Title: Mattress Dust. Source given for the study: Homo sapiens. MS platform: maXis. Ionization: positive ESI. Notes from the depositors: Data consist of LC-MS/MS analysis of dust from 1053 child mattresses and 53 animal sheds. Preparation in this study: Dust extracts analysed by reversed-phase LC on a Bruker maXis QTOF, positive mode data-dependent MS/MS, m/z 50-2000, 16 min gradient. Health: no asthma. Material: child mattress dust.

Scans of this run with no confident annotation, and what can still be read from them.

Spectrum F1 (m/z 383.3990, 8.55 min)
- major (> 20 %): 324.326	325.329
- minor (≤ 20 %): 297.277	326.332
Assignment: Tentatively trimethyl-[3-(octadecanoylamino)propyl]azanium, CCCCCCCCCCCCCCCCCC(=O)NCCC[N+](C)(C)C or a related isomer (C24H51N2O, [M]+). Class: Fatty Acyls. Confidence 0.51.
Annotated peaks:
m/z 324.326 C21H42NO+ (C3H9N lost)
Ranked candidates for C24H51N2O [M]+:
trimethyl-[3-(octadecanoylamino)propyl]azanium, CCCCCCCCCCCCCCCCCC(=O)NCCC[N+](C)(C)C 0.42
trimethyl-[2-[methyl(octadecanoyl)amino]ethyl]azanium, CCCCCCCCCCCCCCCCCC(=O)N(C)CC[N+](C)(C)C 0.04
not listed 0.54

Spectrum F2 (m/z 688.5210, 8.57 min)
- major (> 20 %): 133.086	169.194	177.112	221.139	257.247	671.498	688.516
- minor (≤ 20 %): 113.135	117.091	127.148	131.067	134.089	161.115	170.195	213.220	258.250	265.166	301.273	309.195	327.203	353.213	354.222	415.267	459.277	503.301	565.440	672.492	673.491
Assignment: Tentatively CCCCCCCCCCCCOCCOCCOCCOCCOCCOCCOCCOCCOCCOCCOCCO or a related isomer (C34H70O12, [M+NH4]+). Confidence 0.61.
Annotated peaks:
m/z 688.516 precursor
m/z 672.492 C33H70NO12+ (CH4 lost)
m/z 671.498 C34H71O12+ (NH3 lost)
m/z 503.301 C22H47O12+
m/z 459.277 C20H43O11+
m/z 327.203 C14H31O8+
m/z 301.273 C18H37O3+
m/z 265.166 C12H25O6+
m/z 257.247 C16H33O2+
m/z 213.220 C14H29O+
m/z 169.194 C12H25+
m/z 127.148 C9H19+
m/z 117.091 C6H13O2+
Ranked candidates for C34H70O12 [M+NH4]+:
CCCCCCCCCCCCOCCOCCOCCOCCOCCOCCOCCOCCOCCOCCOCCO 0.61
not listed 0.39

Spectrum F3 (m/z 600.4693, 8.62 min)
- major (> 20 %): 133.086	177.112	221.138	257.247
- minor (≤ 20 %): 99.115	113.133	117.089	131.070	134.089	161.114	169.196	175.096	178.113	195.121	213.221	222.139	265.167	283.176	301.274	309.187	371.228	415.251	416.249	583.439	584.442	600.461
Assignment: Tentatively Polidocanol, CCCCCCCCCCCCOCCOCCOCCOCCOCCOCCOCCOCCOCCO or a related isomer (C30H62O10, [M+NH4]+). Confidence 0.58.
Annotated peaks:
m/z 600.461 precursor
m/z 584.442 C29H62NO10+ (CH4 lost)
m/z 583.439 C30H63O10+ (NH3 lost)
m/z 416.249 C17H38NO10+
m/z 415.251 C18H39O10+
m/z 371.228 C16H35O9+
m/z 301.274 C18H37O3+
m/z 283.176 C12H27O7+
m/z 257.247 C16H33O2+
m/z 213.221 C14H29O+
m/z 195.121 C8H19O5+
m/z 175.096 C8H15O4+
m/z 169.196 C12H25+
m/z 131.070 C6H11O3+
m/z 113.133 C8H17+
m/z 99.115 C7H15+
Ranked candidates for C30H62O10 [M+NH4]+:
Polidocanol, CCCCCCCCCCCCOCCOCCOCCOCCOCCOCCOCCOCCOCCO 0.58
not listed 0.42

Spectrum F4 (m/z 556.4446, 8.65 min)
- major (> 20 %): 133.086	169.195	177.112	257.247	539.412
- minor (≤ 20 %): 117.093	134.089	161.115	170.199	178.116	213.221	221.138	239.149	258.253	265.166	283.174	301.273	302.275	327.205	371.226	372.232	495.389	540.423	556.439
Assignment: Tentatively Octaethylene glycol monododecyl ether, CCCCCCCCCCCCOCCOCCOCCOCCOCCOCCOCCOCCO or a related isomer (C28H58O9, [M+NH4]+). Confidence 0.60.
Annotated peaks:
m/z 556.439 precursor
m/z 539.412 C28H59O9+ (NH3 lost)
m/z 495.389 C26H55O8+ (C2H7NO lost)
m/z 371.226 C16H35O9+
m/z 301.273 C18H37O3+
m/z 283.174 C12H27O7+
m/z 265.166 C12H25O6+
m/z 257.247 C16H33O2+
m/z 239.149 C10H23O6+
m/z 213.221 C14H29O+
m/z 169.195 C12H25+
m/z 117.093 C6H13O2+
Ranked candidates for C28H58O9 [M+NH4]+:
Octaethylene glycol monododecyl ether, CCCCCCCCCCCCOCCOCCOCCOCCOCCOCCOCCOCCO 0.60
not listed 0.40

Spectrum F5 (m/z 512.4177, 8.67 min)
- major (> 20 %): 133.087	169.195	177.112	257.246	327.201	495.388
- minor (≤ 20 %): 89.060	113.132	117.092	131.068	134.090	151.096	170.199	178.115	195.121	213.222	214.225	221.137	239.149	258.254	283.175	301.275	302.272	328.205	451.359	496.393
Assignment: Tentatively Dodecylheptaglycol, CCCCCCCCCCCCOCCOCCOCCOCCOCCOCCOCCO or a related isomer (C26H54O8, [M+NH4]+). Confidence 0.64.
Annotated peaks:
m/z 495.388 C26H55O8+ (NH3 lost)
m/z 451.359 C24H51O7+ (C2H7NO lost)
m/z 327.201 C14H31O8+
m/z 283.175 C12H27O7+
m/z 257.246 C16H33O2+
m/z 239.149 C10H23O6+
m/z 213.222 C14H29O+
m/z 195.121 C8H19O5+
m/z 169.195 C12H25+
m/z 151.096 C6H15O4+
m/z 117.092 C6H13O2+
m/z 113.132 C8H17+
m/z 89.060 C4H9O2+
Ranked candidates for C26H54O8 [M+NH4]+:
Dodecylheptaglycol, CCCCCCCCCCCCOCCOCCOCCOCCOCCOCCOCCO 0.64
not listed 0.36

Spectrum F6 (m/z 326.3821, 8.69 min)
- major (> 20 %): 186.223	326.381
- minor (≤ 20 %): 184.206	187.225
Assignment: Tentatively Didecyl-dimethylammonium, CCCCCCCCCC[N+](C)(C)CCCCCCCCCC or a related isomer (C22H48N, [M]+). A better scan would help confirm this. Confidence 0.58.
Annotated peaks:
m/z 326.381 precursor
m/z 186.223 C12H28N+
m/z 184.206 C12H26N+
Ranked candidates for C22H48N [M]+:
Didecyl-dimethylammonium, CCCCCCCCCC[N+](C)(C)CCCCCCCCCC 0.58
not listed 0.42

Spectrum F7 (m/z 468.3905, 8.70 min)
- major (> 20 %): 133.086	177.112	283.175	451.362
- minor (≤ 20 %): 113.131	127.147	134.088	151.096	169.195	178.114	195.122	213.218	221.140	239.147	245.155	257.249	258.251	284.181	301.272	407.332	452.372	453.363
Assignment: Tentatively Hexaethylene glycol monododecyl ether, CCCCCCCCCCCCOCCOCCOCCOCCOCCOCCO or a related isomer (C24H50O7, [M+NH4]+). Confidence 0.54.
Annotated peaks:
m/z 451.362 C24H51O7+ (NH3 lost)
m/z 407.332 C22H47O6+ (C2H7NO lost)
m/z 283.175 C12H27O7+
m/z 257.249 C16H33O2+
m/z 239.147 C10H23O6+
m/z 195.122 C8H19O5+
m/z 169.195 C12H25+
m/z 151.096 C6H15O4+
m/z 127.147 C9H19+
m/z 113.131 C8H17+
Ranked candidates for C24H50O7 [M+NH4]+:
Hexaethylene glycol monododecyl ether, CCCCCCCCCCCCOCCOCCOCCOCCOCCOCCO 0.54
not listed 0.46

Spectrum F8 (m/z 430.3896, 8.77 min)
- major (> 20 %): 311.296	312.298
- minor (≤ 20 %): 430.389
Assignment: Tentatively bis(2-hydroxyethyl)-methyl-(2-octadecanoyloxyethyl)azanium, CCCCCCCCCCCCCCCCCC(=O)OCC[N+](C)(CCO)CCO or a related isomer (C25H52NO4, [M]+). Confidence 0.62.
Annotated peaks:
m/z 430.389 precursor
m/z 311.296 C20H39O2+
Ranked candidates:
bis(2-hydroxyethyl)-methyl-(2-octadecanoyloxyethyl)azanium, CCCCCCCCCCCCCCCCCC(=O)OCC[N+](C)(CCO)CCO as [M]+ 0.62
2-(2-prop-2-enoxyethoxy)ethyl octadecanoate, C=CCOCCOCCOC(=O)CCCCCCCCCCCCCCCCC as [M+NH4]+ 0.04
2-[2-[2-(methylamino)ethoxy]ethoxy]ethyl octadecanoate, CCCCCCCCCCCCCCCCCC(=O)OCCOCCOCCNC as [M+H]+ 0.03
not listed 0.31

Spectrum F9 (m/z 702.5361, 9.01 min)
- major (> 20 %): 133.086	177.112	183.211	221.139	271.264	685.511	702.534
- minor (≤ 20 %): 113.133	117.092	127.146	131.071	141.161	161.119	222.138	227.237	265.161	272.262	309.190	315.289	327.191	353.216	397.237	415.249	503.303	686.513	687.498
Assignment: Tentatively CCCCCCCCCCCCCOCCOCCOCCOCCOCCOCCOCCOCCOCCOCCOCCO or a related isomer (C35H72O12, [M+NH4]+). Confidence 0.51.
Annotated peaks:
m/z 702.534 precursor
m/z 685.511 C35H73O12+ (NH3 lost)
m/z 503.303 C22H47O12+
m/z 415.249 C18H39O10+
m/z 353.216 C16H33O8+
m/z 315.289 C19H39O3+
m/z 309.190 C14H29O7+
m/z 271.264 C17H35O2+
m/z 265.161 C19H21O+
m/z 227.237 C15H31O+
m/z 183.211 C13H27+
m/z 131.071 C6H11O3+
m/z 117.092 C6H13O2+
m/z 113.133 C8H17+
Ranked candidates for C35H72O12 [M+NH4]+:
CCCCCCCCCCCCCOCCOCCOCCOCCOCCOCCOCCOCCOCCOCCOCCO 0.41
CC(C)CCCCCCCCCCOCCOCCOCCOCCOCCOCCOCCOCCOCCOCCOCCO 0.07
not listed 0.52

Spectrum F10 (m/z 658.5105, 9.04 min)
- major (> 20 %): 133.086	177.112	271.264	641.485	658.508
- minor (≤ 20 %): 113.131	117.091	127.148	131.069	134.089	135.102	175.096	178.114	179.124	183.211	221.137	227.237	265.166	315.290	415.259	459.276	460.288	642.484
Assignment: Tentatively C13-Alcohol-10-ethoxylate, CCCCCCCCCCCCCOCCOCCOCCOCCOCCOCCOCCOCCOCCOCCO or a related isomer (C33H68O11, [M+NH4]+). Confidence 0.52.
Annotated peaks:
m/z 658.508 precursor
m/z 642.484 C32H68NO11+ (CH4 lost)
m/z 641.485 C33H69O11+ (NH3 lost)
m/z 459.276 C20H43O11+
m/z 315.290 C19H39O3+
m/z 271.264 C17H35O2+
m/z 265.166 C12H25O6+
m/z 227.237 C15H31O+
m/z 183.211 C13H27+
m/z 175.096 C8H15O4+
m/z 135.102 C6H15O3+
m/z 131.069 C6H11O3+
m/z 127.148 C9H19+
m/z 117.091 C6H13O2+
m/z 113.131 C8H17+
Ranked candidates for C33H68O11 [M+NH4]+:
C13-Alcohol-10-ethoxylate, CCCCCCCCCCCCCOCCOCCOCCOCCOCCOCCOCCOCCOCCOCCO 0.41
CC(C)CCCCCCCCCCOCCOCCOCCOCCOCCOCCOCCOCCOCCOCCO 0.04
not listed 0.55

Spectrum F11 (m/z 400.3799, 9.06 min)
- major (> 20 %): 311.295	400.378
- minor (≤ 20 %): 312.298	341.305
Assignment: Tentatively 2-hydroxyethyl-dimethyl-(2-octadecanoyloxyethyl)azanium, CCCCCCCCCCCCCCCCCC(=O)OCC[N+](C)(C)CCO or a related isomer (C24H50NO3, [M]+). Confidence 0.59.
Annotated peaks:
m/z 400.378 precursor
m/z 341.305 C21H41O3+ (C3H9N lost)
m/z 311.295 C20H39O2+ (C4H11NO lost)
Ranked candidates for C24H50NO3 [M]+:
2-hydroxyethyl-dimethyl-(2-octadecanoyloxyethyl)azanium, CCCCCCCCCCCCCCCCCC(=O)OCC[N+](C)(C)CCO 0.59
not listed 0.41

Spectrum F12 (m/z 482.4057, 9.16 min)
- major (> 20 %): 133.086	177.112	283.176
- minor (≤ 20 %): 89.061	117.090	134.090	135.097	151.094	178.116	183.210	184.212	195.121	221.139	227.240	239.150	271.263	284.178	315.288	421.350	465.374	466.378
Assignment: Likely formula C25H52O7 ([M+NH4]+, ion C25H56NO7+). Confidence 0.86.
Annotated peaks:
m/z 465.374 C25H53O7+ (NH3 lost)
m/z 421.350 C23H49O6+ (C2H7NO lost)
m/z 283.176 C12H27O7+
m/z 239.150 C10H23O6+
m/z 195.121 C8H19O5+
m/z 183.210 C13H27+
m/z 117.090 C6H13O2+
Ranked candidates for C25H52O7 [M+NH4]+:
CCCCCCCCCCCCCOCCOCCOCCOCCOCCOCCO 0.24
CCCCCCCCCCCC(C)OCCOCCOCCOCCOCCOCCO (in silico) 0.08
not listed 0.68

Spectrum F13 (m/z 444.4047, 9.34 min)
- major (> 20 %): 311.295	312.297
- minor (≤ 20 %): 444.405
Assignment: Tentative composition C26H54NO4+. Confidence 0.68.
Annotated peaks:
m/z 444.405 precursor
m/z 311.295 C20H39O2+
Ranked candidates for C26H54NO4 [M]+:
CCCCCCCCCCCCCCCCCC(=O)OCC[N+](C)(C)CCOCCO (in silico) 0.11
not listed 0.89

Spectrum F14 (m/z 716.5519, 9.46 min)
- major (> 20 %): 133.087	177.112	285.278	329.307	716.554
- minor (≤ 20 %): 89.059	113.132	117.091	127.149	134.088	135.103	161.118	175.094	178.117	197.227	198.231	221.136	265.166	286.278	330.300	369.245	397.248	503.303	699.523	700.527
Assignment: Tentative composition C36H78NO12+. Class: Organooxygen compounds. Confidence 0.87.
Annotated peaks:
m/z 716.554 precursor
m/z 700.527 C35H74NO12+ (CH4 lost)
m/z 699.523 C36H75O12+ (NH3 lost)
m/z 503.303 C22H47O12+
m/z 330.300 C19H40NO3+
m/z 285.278 C18H37O2+
m/z 265.166 C12H25O6+
m/z 197.227 C14H29+
m/z 161.118 C8H17O3+
m/z 127.149 C9H19+
m/z 117.091 C6H13O2+
m/z 113.132 C8H17+
m/z 89.059 C4H9O2+

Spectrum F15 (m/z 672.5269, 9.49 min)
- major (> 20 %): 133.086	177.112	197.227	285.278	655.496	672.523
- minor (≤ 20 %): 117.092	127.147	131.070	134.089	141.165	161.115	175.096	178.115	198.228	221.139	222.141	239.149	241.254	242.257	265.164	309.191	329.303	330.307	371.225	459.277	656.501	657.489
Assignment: Tentatively CCCCCCCCCCCCCCOCCOCCOCCOCCOCCOCCOCCOCCOCCOCCO or a related isomer (C34H70O11, [M+NH4]+). Class: Organooxygen compounds. Confidence 0.51.
Annotated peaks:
m/z 672.523 precursor
m/z 655.496 C34H71O11+ (NH3 lost)
m/z 459.277 C20H43O11+
m/z 371.225 C16H35O9+
m/z 329.303 C20H41O3+
m/z 309.191 C14H29O7+
m/z 285.278 C18H37O2+
m/z 265.164 C12H25O6+
m/z 241.254 C16H33O+
m/z 239.149 C10H23O6+
m/z 197.227 C14H29+
m/z 175.096 C8H15O4+
m/z 161.115 C8H17O3+
m/z 141.165 C10H21+
m/z 131.070 C6H11O3+
m/z 127.147 C9H19+
m/z 117.092 C6H13O2+
Ranked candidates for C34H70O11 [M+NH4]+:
CCCCCCCCCCCCCCOCCOCCOCCOCCOCCOCCOCCOCCOCCOCCO 0.51
not listed 0.49

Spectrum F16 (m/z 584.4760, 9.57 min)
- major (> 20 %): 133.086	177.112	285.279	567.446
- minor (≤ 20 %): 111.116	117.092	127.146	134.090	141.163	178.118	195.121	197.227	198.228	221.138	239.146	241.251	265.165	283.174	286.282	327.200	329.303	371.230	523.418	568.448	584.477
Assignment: Tentatively CCCCCCCCCCCCCCOCCOCCOCCOCCOCCOCCOCCOCCO or a related isomer (C30H62O9, [M+NH4]+). Confidence 0.52.
Annotated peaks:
m/z 584.477 precursor
m/z 567.446 C30H63O9+ (NH3 lost)
m/z 523.418 C28H59O8+ (C2H7NO lost)
m/z 371.230 C16H35O9+
m/z 327.200 C14H31O8+
m/z 285.279 C18H37O2+
m/z 283.174 C12H27O7+
m/z 265.165 C12H25O6+
m/z 241.251 C16H33O+
m/z 239.146 C10H23O6+
m/z 197.227 C14H29+
m/z 195.121 C8H19O5+
m/z 141.163 C10H21+
m/z 117.092 C6H13O2+
m/z 111.116 C8H15+
Ranked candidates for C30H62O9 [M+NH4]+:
CCCCCCCCCCCCCCOCCOCCOCCOCCOCCOCCOCCOCCO 0.52
not listed 0.48

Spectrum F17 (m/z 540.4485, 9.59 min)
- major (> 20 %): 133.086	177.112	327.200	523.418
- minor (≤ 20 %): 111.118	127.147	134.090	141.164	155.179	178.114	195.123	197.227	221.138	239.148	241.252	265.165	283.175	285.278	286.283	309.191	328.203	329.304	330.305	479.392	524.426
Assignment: Likely formula C28H58O8 ([M+NH4]+, ion C28H62NO8+). A better scan would help confirm this. Confidence 0.84.
Annotated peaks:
m/z 523.418 C28H59O8+ (NH3 lost)
m/z 479.392 C26H55O7+ (C2H7NO lost)
m/z 327.200 C14H31O8+
m/z 285.278 C18H37O2+
m/z 283.175 C12H27O7+
m/z 265.165 C12H25O6+
m/z 241.252 C16H33O+
m/z 239.148 C10H23O6+
m/z 197.227 C14H29+
m/z 195.123 C8H19O5+
m/z 155.179 C11H23+
m/z 141.164 C10H21+
m/z 127.147 C9H19+
m/z 111.118 C8H15+
Ranked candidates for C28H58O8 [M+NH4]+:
CCCCCCCCCCCCCCOCCOCCOCCOCCOCCOCCOCCO 0.36
not listed 0.64

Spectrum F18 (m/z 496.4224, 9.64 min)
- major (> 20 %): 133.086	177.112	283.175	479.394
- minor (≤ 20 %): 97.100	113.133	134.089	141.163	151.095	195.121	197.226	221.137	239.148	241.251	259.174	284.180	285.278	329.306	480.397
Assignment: Likely formula C26H54O7 ([M+NH4]+, ion C26H58NO7+). A better scan would help confirm this. Confidence 0.88.
Annotated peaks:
m/z 479.394 C26H55O7+ (NH3 lost)
m/z 283.175 C12H27O7+
m/z 241.251 C16H33O+
m/z 239.148 C10H23O6+
m/z 197.226 C14H29+
m/z 195.121 C8H19O5+
m/z 151.095 C6H15O4+
m/z 141.163 C10H21+
m/z 113.133 C8H17+
m/z 97.100 C7H13+
Ranked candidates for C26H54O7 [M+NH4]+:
3,6,9,12,15,18-Hexaoxadotriacontan-1-ol, CCCCCCCCCCCCCCOCCOCCOCCOCCOCCOCCO 0.42
not listed 0.58

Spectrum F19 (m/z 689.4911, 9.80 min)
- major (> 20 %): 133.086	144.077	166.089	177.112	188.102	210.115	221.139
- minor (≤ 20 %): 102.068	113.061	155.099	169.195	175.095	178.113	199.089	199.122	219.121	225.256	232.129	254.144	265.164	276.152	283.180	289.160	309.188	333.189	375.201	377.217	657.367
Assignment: By mass alone: 169.195 C12H25+, 113.061 C6H9O2+. No formula scored well. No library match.
